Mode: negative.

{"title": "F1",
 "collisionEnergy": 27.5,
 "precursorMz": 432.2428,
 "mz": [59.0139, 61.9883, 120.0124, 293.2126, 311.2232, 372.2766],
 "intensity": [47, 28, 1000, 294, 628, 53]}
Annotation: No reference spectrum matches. Ranked ion formulas (unconfirmed): C21H38NO6S- 0.59. Top candidate: [M-H]- of C21H39NO6S. Under C21H38NO6S-: fragments: 311.2232 C18H31O4-, 293.2126 C18H29O3-, 120.0124 C3H6NO2S-, 59.0139 C2H3O2-.

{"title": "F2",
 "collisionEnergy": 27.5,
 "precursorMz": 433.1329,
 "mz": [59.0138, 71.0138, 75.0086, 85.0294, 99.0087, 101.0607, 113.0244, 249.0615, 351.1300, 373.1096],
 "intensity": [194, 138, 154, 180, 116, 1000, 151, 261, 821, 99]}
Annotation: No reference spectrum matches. No confident formula. By mass alone: 113.0244 C5H5O3-, 101.0607 C5H9O2-, 99.0087 C4H3O3-, 85.0294 C4H5O2-, 75.0086 C2H3O3-, 71.0138 C3H3O2-, 59.0138 C2H3O2-. Often a marker: 113.0244 (hexuronic acid or hexose fragment); isomers are possible.

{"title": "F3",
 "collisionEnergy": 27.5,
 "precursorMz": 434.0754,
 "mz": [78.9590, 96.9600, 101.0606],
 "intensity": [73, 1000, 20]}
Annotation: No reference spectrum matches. Ranked ion formulas (unconfirmed): C16H20NO11S- 0.25.

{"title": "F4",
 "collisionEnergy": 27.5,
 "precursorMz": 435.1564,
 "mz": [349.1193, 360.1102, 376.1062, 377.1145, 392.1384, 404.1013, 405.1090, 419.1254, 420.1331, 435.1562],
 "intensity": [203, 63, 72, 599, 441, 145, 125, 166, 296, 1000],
 "annotation": ["C20H17N2O4- (C4H6O2 lost)", "C21H16N2O4-•", "C21H16N2O5-•", "C21H17N2O5- (C3H6O lost)", "C22H20N2O5-•", "", "C22H17N2O6- (C2H6 lost)", "C23H19N2O6- (CH4 lost)", "C23H20N2O6-•", "C24H23N2O6- (precursor)"]}
Annotation: Ion formula probably C24H23N2O6-. (p = 0.60).

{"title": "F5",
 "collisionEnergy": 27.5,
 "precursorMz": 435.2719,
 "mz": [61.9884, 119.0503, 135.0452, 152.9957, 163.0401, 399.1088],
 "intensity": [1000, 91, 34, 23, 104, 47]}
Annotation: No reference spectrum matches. Ranked ion formulas (unconfirmed): C20H39N2O8- 0.13.

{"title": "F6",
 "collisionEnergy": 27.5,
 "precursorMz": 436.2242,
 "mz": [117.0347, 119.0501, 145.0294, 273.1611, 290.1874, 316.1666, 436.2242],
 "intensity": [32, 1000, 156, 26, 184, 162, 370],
 "annotation": ["", "C8H7O-", "C9H5O2-", "", "C16H24N3O2-", "C17H22N3O3-", "C25H30N3O4- (precursor)"]}
Annotation: [M-H]- of C25H31N3O4, probably Dicoumaroyl Spermidine, O=C(C=Cc1ccc(O)cc1)NCCCCNCCCNC(=O)C=Cc1ccc(O)cc1. Class: Benzene and substituted derivatives. (p = 0.80).
Possible structures for C25H31N3O4 [M-H]- (probability): Dicoumaroyl Spermidine, O=C(C=Cc1ccc(O)cc1)NCCCCNCCCNC(=O)C=Cc1ccc(O)cc1, p=80% | NCCCNCCCCN(C(=O)C=Cc1ccc(O)cc1)C(=O)C=Cc1ccc(O)cc1, p=4% | other, p=16%

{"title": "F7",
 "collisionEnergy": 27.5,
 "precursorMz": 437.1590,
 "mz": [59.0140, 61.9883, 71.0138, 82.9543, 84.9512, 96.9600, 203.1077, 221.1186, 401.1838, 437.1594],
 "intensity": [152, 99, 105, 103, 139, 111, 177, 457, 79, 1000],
 "annotation": ["C2H3O2-", "", "C3H3O2-", "ClO3-", "", "", "C13H15O2-", "C13H17O3-", "", "C19H30ClO9- (precursor)"]}
Annotation: Ion formula probably C19H30ClO9-. (p = 0.77).

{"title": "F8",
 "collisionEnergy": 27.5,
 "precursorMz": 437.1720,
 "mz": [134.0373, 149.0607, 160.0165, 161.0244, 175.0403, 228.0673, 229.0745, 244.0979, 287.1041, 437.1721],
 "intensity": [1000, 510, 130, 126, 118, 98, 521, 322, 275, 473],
 "annotation": ["C8H6O2-•", "C9H9O2-", "", "C9H5O3-", "C10H7O3-", "C13H10NO3-", "C13H11NO3-•", "C14H14NO3-", "C15H15N2O4-", "C24H25N2O6- (precursor)"]}
Annotation: Ion formula probably C24H25N2O6-. (p = 0.83).

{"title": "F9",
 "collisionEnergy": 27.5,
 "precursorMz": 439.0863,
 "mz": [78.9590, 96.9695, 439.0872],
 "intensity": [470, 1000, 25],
 "annotation": ["O3P-", "H2O4P-", "C12H24O15P- (precursor)"]}
Annotation: Ion formula probably C12H24O15P-. (p = 0.67).

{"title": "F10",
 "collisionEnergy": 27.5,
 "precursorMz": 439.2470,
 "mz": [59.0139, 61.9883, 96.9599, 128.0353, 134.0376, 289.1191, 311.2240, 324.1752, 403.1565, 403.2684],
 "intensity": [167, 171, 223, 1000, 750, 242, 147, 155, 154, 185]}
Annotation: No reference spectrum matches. No confident formula. By mass alone: 128.0353 C5H6NO3-, 59.0139 C2H3O2-.

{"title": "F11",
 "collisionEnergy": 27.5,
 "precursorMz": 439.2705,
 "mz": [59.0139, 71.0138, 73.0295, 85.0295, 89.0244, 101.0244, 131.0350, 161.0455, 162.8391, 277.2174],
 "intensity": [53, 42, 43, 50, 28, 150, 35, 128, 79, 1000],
 "annotation": ["C2H3O2-", "C3H3O2-", "C3H5O2-", "C4H5O2-", "", "C4H5O3-", "", "C6H9O5-", "", "C18H29O2-"]}
Annotation: C24H39O7-; most likely C24H40O7 as [M-H]-. No structure assigned. (p = 0.89).

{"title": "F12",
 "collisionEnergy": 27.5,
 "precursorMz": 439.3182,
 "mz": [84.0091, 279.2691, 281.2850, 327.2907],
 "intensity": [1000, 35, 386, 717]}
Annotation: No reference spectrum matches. Ranked ion formulas (unconfirmed): C24H43N2O5- 0.66. Under C24H43N2O5-: fragments: 327.2907 C20H39O3-, 281.2850 C19H37O-, 84.0091 C3H2NO2-.

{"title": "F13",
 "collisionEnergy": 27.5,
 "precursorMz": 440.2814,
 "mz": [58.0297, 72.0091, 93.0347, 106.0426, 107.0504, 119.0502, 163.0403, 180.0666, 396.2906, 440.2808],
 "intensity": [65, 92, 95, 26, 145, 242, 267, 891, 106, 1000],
 "annotation": ["C2H4NO-", "C2H2NO2-", "C6H5O-", "", "C7H7O-", "C8H7O-", "C9H7O3-", "C9H10NO3-", "C26H38NO2- (CO2 lost)", "C27H38NO4- (precursor)"]}
Annotation: A weak lead: FA 18:3 amide of tyrosine, C27H39NO4, [M-H]-. (p = 0.61).

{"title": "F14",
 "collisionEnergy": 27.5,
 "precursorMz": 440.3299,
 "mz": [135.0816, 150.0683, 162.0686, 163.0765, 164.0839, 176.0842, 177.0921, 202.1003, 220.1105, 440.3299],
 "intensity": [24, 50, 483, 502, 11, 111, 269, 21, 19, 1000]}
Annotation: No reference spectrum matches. Ranked ion formulas (unconfirmed): C25H47NO3P- 0.15.

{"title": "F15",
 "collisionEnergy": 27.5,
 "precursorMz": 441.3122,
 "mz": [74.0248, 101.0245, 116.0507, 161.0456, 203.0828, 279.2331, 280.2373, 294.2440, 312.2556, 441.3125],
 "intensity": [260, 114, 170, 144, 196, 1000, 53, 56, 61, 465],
 "annotation": ["C2H4NO2-", "C4H5O3-", "C8H6N-", "", "C11H11N2O2-", "C18H31O2-", "", "C18H32NO2-", "", "C27H41N2O3- (precursor)"]}
Annotation: Ion formula probably C27H41N2O3-. (p = 0.76).
Possible structures for C27H42N2O3 [M-H]- (probability): C16:0 N-Acyl Tryptophan, CCCCCCCCCCCCCCCC(=O)NC(Cc1c[nH]c2ccccc12)C(=O)O, p=32% | other, p=68%

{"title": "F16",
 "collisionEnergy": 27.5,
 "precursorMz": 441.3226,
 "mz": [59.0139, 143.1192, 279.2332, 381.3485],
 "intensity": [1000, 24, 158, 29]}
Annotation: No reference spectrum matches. Ranked ion formulas (unconfirmed): C25H45O6- 0.82. Under C25H45O6-: peaks explained: 279.2332 C18H31O2-, 59.0139 C2H3O2-.

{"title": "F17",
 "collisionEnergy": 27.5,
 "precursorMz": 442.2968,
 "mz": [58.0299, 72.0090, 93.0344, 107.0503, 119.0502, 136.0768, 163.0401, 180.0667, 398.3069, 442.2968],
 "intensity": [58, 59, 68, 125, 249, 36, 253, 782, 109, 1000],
 "annotation": ["C2H4NO-", "C2H2NO2-", "C6H5O-", "C7H7O-", "C8H7O-", "C8H10NO-", "C9H7O3-", "C9H10NO3-", "C26H40NO2- (CO2 lost)", "C27H40NO4- (precursor)"]}
Annotation: A weak lead: FA 18:2 amide of tyrosine, C27H41NO4, [M-H]-. (p = 0.68).

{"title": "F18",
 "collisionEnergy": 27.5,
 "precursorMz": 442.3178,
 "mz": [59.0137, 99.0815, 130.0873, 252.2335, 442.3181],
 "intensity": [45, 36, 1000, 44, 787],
 "annotation": ["C2H3O2-", "", "C6H12NO2-", "C16H30NO-", "C24H44NO6- (precursor)"]}
Annotation: Ion formula probably C24H44NO6-. Class: Carboxylic acids and derivatives. (p = 0.54).

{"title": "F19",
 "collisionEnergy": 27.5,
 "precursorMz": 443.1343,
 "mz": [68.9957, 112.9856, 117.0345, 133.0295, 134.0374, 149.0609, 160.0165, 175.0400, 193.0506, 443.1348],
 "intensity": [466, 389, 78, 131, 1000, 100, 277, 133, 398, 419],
 "annotation": ["", "", "C8H5O-", "C8H5O2-", "C8H6O2-•", "C9H9O2-", "", "C10H7O3-", "C10H9O4-", "C23H23O9- (precursor)"]}
Annotation: Likely Diferuloyl glycerol, COc1cc(C=CC(=O)OCC(O)COC(=O)C=Cc2ccc(O)c(OC)c2)ccc1O or a close isomer (C23H24O9, [M-H]-). (p = 0.78).
Possible structures for C23H24O9 [M-H]- (probability): Diferuloyl glycerol, COc1cc(C=CC(=O)OCC(O)COC(=O)C=Cc2ccc(O)c(OC)c2)ccc1O, p=13% | other, p=87%

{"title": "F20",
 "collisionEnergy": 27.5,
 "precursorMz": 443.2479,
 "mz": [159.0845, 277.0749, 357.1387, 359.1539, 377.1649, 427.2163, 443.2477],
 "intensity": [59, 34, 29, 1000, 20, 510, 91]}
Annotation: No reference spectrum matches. Ranked ion formulas (unconfirmed): C23H39O6S- 0.14.

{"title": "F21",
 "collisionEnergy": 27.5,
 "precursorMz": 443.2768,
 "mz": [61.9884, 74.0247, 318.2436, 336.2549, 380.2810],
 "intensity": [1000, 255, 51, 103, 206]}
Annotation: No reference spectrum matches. Ranked ion formulas (unconfirmed): C22H39N2O7- 0.37. By mass alone: 74.0247 C2H4NO2-. Often a marker: 74.0247 (glycinate); isomers are possible.

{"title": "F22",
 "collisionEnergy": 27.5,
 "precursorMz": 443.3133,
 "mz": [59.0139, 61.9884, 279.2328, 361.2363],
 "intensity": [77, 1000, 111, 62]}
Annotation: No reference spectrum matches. Ranked ion formulas (unconfirmed): C23H43N2O6- 0.22. By mass alone: 59.0139 C2H3O2-.

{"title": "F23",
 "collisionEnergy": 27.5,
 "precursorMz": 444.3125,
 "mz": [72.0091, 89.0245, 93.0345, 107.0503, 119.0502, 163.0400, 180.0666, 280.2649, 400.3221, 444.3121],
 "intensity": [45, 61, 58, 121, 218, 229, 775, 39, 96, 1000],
 "annotation": ["C2H2NO2-", "C3H5O3-", "C6H5O-", "C7H7O-", "C8H7O-", "C9H7O3-", "C9H10NO3-", "C18H34NO-", "C26H42NO2- (CO2 lost)", "C27H42NO4- (precursor)"]}
Annotation: A weak lead: FA 18:1 amide of tyrosine, C27H43NO4, [M-H]-. (p = 0.61).

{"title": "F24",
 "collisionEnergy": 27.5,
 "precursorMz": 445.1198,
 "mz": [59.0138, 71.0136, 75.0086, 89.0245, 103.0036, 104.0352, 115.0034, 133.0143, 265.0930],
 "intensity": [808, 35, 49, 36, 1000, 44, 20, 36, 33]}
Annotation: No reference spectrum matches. Ranked ion formulas (unconfirmed): C15H25O15- 0.87. Under C15H25O15-: assigned ions: 103.0036 C3H3O4-, 75.0086 C2H3O3-, 59.0138 C2H3O2-.

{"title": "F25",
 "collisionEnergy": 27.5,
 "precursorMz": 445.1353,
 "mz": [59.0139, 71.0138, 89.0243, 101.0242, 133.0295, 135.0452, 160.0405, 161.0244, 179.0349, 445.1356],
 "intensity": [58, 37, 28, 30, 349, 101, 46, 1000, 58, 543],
 "annotation": ["C2H3O2-", "", "", "", "C8H5O2-", "C8H7O2-", "", "C9H5O3-", "C9H7O4-", "C19H25O12- (precursor)"]}
Annotation: Tentatively O=C(C=Cc1ccc(O)c(O)c1)OCC1OC(OCC(O)C(O)CO)C(O)C(O)C1O or a related isomer (C19H26O12, [M-H]-). (p = 0.51).
Possible structures for C19H26O12 [M-H]- (probability): O=C(C=Cc1ccc(O)c(O)c1)OCC1OC(OCC(O)C(O)CO)C(O)C(O)C1O, p=14% | O=C(C=Cc1ccc(O)c(O)c1)OC1C(O)C(CO)OC(OCC(O)C(O)CO)C1O (in silico), p=3% | O=C(C=Cc1ccc(O)c(O)c1)OCC(O)C(O)COC1OC(CO)C(O)C(O)C1O (in silico), p=3% | other, p=80%

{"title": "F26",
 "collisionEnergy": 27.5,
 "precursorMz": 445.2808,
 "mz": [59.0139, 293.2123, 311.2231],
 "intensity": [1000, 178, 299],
 "annotation": ["C2H3O2-", "C18H29O3-", "C18H31O4-"]}
Annotation: Ion formula probably C23H41O8-. (p = 0.73).

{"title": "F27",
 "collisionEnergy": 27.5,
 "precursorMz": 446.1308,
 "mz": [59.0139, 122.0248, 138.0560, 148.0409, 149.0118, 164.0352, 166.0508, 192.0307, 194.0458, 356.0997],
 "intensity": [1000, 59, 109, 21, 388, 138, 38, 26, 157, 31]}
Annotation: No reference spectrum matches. No confident formula. By mass alone: 138.0560 C7H8NO2-, 59.0139 C2H3O2-.

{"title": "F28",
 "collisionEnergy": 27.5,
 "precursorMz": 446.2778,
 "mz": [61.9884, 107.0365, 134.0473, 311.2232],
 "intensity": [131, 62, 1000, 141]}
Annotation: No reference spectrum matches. Ranked ion formulas (unconfirmed): C23H36N5O4- 0.10. By mass alone: 134.0473 C5H4N5-, 107.0365 C4H3N4-. Often a marker: 134.0473 (deprotonated adenine); isomers are possible.

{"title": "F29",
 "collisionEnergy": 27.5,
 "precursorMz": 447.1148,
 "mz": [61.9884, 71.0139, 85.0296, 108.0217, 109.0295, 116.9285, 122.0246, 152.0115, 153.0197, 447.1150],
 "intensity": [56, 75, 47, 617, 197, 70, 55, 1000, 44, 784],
 "annotation": ["", "C3H3O2-", "C4H5O2-", "C6H4O2-•", "C6H5O2-", "", "", "C7H4O4-•", "C7H5O4-", "C18H23O13- (precursor)"]}
Annotation: Tentatively O=C(O)c1cc(OC2OC(CO)C(O)C(O)C2OC2OCC(O)(CO)C2O)ccc1O or a related isomer (C18H24O13, [M-H]-). (p = 0.64).
Possible structures for C18H24O13 [M-H]- (probability): O=C(O)c1cc(OC2OC(CO)C(O)C(O)C2OC2OCC(O)(CO)C2O)ccc1O, p=64% | other, p=36%

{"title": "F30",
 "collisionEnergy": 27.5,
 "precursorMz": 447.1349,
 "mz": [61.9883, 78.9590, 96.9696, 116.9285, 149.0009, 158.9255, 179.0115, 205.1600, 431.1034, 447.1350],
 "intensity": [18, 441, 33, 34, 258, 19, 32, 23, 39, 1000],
 "annotation": ["", "O3P-", "H2O4P-", "", "C4H6O4P-", "", "C5H8O5P-", "C14H21O-", "C18H25O8P2- (CH4 lost)", "C19H29O8P2- (precursor)"]}
Annotation: Ion formula probably C19H29O8P2-. (p = 0.57).
Possible structures for C19H30O8P2 [M-H]- (probability): CC(C)(C)c1ccc(OP2(=O)OCC3(COP(=O)(O)OC3)CO2)c(C(C)(C)C)c1, p=47% | other, p=53%

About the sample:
Source given for the study: Zea mays
Acquired on: Q Exactive
Project: Reference metabolome of Zea mays, several tissues, redundant spectra removed
